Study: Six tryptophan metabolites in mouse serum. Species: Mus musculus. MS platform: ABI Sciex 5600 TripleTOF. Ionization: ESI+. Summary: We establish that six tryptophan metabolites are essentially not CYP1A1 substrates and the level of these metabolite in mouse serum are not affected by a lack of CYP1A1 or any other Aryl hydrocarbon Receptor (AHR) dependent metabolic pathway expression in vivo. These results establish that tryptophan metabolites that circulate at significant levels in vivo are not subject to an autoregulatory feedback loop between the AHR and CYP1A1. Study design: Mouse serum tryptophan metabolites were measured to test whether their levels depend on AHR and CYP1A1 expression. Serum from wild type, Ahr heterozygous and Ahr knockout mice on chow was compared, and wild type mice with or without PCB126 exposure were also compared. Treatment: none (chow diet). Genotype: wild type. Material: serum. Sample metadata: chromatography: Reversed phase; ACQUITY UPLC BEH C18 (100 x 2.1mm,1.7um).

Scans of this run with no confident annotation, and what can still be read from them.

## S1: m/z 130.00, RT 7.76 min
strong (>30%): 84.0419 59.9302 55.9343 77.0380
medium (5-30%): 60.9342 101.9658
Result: Likely inorganic or metal-containing ion.

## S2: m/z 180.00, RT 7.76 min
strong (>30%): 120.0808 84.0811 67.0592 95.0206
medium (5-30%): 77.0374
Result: Likely inorganic or metal-containing ion. A better scan would help confirm this.

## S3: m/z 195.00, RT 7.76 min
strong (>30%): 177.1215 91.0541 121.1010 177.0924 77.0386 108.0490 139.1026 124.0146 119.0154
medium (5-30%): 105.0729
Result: Unknown.

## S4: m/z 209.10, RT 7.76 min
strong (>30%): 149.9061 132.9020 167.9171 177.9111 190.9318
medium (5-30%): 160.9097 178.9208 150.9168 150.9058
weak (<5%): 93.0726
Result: Likely inorganic or metal-containing ion.

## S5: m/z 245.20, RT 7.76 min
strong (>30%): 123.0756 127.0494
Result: Likely inorganic or metal-containing ion. A better scan would help confirm this.

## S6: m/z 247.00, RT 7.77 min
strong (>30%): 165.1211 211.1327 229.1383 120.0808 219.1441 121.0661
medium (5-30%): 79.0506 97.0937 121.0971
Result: No confident match or formula.

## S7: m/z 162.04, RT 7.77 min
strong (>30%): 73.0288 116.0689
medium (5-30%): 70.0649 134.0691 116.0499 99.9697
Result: Small ions: 73.0288 C3H5O2+.

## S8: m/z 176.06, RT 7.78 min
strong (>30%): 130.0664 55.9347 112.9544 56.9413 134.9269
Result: Likely inorganic or metal-containing ion. A better scan would help confirm this.

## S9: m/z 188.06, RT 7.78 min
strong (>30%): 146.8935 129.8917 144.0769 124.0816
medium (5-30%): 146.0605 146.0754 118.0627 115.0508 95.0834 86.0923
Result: Likely inorganic or metal-containing ion. A better scan would help confirm this.

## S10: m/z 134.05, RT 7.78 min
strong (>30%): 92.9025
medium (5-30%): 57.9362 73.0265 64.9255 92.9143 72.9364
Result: Likely inorganic or metal-containing ion.

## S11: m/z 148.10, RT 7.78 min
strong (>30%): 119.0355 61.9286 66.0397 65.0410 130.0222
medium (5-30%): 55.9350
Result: Likely inorganic or metal-containing ion. A better scan would help confirm this.

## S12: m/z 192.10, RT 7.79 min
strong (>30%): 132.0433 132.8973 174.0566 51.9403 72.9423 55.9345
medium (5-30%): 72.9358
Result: Likely inorganic or metal-containing ion. A better scan would help confirm this.

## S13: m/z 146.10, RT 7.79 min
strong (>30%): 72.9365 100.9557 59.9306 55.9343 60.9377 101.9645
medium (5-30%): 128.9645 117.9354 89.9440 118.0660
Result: Likely inorganic or metal-containing ion.

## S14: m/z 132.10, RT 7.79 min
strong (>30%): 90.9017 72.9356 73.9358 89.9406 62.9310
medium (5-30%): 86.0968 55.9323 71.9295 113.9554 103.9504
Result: Not annotated.

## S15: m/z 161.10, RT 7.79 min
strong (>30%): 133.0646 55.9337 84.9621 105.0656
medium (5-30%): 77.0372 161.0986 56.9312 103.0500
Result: Likely inorganic or metal-containing ion. A better scan would help confirm this.

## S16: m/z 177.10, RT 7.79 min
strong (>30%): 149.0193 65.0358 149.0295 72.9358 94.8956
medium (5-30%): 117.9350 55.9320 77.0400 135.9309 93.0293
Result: Likely inorganic or metal-containing ion. A better scan would help confirm this.

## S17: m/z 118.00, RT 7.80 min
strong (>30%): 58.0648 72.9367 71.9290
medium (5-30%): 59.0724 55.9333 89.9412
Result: Likely inorganic or metal-containing ion.

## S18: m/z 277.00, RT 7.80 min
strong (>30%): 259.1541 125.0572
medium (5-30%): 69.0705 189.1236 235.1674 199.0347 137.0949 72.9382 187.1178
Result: Likely inorganic or metal-containing ion. A better scan would help confirm this.

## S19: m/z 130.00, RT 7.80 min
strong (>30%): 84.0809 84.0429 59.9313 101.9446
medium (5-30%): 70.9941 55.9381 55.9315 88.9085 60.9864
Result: Likely inorganic or metal-containing ion. A better scan would help confirm this.

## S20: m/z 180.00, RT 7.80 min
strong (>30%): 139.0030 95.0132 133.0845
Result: Likely inorganic or metal-containing ion. A better scan would help confirm this.

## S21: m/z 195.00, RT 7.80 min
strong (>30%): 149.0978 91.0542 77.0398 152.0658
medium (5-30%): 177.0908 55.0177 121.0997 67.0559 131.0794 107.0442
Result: No confident match or formula.

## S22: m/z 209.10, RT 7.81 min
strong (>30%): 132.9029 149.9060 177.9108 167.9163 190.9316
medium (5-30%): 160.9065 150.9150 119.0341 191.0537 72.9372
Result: Likely inorganic or metal-containing ion.

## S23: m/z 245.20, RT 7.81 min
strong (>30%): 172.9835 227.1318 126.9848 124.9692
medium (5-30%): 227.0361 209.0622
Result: Likely inorganic or metal-containing ion. A better scan would help confirm this.

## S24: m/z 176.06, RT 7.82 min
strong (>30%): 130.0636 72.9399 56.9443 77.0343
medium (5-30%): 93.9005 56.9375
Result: Likely inorganic or metal-containing ion. A better scan would help confirm this.

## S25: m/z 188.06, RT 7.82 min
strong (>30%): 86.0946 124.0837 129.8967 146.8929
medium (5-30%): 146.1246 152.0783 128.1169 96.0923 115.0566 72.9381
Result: Likely inorganic or metal-containing ion. A better scan would help confirm this.

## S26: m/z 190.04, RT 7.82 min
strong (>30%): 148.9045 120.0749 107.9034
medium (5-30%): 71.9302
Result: Likely inorganic or metal-containing ion. A better scan would help confirm this.

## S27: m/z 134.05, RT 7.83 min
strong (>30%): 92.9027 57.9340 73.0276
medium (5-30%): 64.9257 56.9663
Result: Likely inorganic or metal-containing ion. A better scan would help confirm this. The spectrum may be mixed.

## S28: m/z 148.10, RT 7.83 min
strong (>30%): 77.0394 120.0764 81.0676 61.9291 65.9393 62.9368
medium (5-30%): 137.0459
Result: Likely inorganic or metal-containing ion. A better scan would help confirm this.

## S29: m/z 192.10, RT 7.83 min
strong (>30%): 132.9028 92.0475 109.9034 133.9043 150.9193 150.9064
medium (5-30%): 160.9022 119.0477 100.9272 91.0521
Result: Likely inorganic or metal-containing ion. A better scan would help confirm this.

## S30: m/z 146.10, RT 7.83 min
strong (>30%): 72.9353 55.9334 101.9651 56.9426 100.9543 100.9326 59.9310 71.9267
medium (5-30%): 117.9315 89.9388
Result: Likely inorganic or metal-containing ion.
